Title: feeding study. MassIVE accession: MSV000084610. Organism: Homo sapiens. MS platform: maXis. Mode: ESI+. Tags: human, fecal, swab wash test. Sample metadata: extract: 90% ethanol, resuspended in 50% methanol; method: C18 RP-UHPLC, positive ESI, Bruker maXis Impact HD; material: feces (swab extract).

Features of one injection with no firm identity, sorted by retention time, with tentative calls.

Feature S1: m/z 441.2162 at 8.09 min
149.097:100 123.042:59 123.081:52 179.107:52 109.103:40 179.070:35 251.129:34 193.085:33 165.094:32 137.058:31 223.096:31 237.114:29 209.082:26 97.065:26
No formula scored well. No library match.

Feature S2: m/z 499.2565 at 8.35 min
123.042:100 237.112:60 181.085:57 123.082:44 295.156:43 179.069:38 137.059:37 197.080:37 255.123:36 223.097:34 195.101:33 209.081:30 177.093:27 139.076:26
Ion formula probably C23H40NaO10+.
Peak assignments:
139.076: C8H11O2+
177.093: C11H13O2+
181.085: C10H13O3+
195.101: C11H15O3+
209.081: C11H13O4+
223.097: C12H15O4+
255.123: C13H19O5+
295.156: C16H23O5+

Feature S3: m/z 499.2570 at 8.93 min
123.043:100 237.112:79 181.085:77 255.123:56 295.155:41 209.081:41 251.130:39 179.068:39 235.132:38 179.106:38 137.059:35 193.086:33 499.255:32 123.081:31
Formula candidates: C25H39O10+, score 0.15. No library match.

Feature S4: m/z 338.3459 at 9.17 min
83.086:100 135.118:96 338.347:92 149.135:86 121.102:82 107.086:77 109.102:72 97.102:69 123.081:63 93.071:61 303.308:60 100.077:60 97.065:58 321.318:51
Neutral losses: NH3 to 321.318, H2O + NH3 to 303.308. Small ions: 135.118 C10H15+, 121.102 C9H13+, 109.102 C8H13+, 107.086 C8H11+, 97.102 C7H13+, 93.071 C7H9+, 83.086 C6H11+. No formula scored well. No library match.

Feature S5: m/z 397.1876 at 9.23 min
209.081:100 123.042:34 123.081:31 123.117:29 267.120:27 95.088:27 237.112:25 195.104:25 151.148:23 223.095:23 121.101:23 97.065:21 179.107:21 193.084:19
Small ions: 151.148 C11H19+, 123.117 C9H15+. Formula candidates: C20H29O8+, score 0.41; C21H25N4O4+, score 0.18. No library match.

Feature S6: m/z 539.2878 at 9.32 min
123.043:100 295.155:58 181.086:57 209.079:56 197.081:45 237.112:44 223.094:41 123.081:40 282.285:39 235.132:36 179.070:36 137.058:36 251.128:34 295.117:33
Formula candidates: C28H43O10+, score 0.14. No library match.

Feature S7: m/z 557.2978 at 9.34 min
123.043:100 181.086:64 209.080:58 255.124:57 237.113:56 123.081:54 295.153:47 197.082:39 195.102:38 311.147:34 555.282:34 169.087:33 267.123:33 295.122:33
Formula candidates: C28H45O11+, score 0.21. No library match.

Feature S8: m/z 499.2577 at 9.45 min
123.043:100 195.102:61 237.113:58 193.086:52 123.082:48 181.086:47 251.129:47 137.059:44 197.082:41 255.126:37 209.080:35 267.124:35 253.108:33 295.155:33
No formula scored well. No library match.

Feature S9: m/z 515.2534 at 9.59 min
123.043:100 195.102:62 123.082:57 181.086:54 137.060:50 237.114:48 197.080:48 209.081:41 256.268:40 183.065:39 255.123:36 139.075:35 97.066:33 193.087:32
Small ions: 97.066 C6H9O+. No formula scored well. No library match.

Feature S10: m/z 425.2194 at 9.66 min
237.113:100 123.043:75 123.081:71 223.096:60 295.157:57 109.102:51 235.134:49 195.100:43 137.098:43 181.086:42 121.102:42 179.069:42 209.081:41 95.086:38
Ion formula probably C20H34NaO8+. A better scan would help confirm this.
Peak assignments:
95.086: C7H11+
109.102: C8H13+
121.102: C9H13+
181.086: C10H13O3+
209.081: C11H13O4+
235.134: C14H19O3+
237.113: C13H17O4+
295.157: C16H23O5+

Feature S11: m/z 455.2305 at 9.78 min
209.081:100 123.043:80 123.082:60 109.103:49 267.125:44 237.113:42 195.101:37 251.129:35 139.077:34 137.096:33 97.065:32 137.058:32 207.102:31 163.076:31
Ion C21H36NaO9+, likely [M+Na]+ of C21H36O9; structure open. A better scan would help confirm this.
Peak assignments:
97.065: C6H9O+
109.103: C8H13+
137.096: C9H13O+
163.076: C10H11O2+
207.102: C12H15O3+
209.081: C11H13O4+
237.113: C13H17O4+
251.129: C14H19O4+
267.125: C14H19O5+

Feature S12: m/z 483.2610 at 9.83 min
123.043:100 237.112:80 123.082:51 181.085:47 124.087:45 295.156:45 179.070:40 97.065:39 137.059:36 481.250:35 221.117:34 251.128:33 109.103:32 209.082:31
Formula candidates: C25H39O9+, score 0.23. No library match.

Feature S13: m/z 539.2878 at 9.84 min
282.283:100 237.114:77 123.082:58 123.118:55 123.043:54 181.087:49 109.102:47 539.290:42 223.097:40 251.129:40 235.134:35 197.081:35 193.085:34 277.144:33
Small ions: 123.118 C9H15+, 109.102 C8H13+. No formula scored well. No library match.

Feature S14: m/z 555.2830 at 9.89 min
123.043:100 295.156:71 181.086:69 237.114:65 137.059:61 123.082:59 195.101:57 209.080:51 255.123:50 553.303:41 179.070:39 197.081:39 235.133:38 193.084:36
Formula candidates: C28H43O11+, score 0.17. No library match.

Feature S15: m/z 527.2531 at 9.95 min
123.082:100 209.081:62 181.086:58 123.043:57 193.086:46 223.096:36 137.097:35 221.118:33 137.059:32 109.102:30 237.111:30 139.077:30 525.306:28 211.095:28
Small ions: 137.097 C9H13O+, 109.102 C8H13+. No formula scored well. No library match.
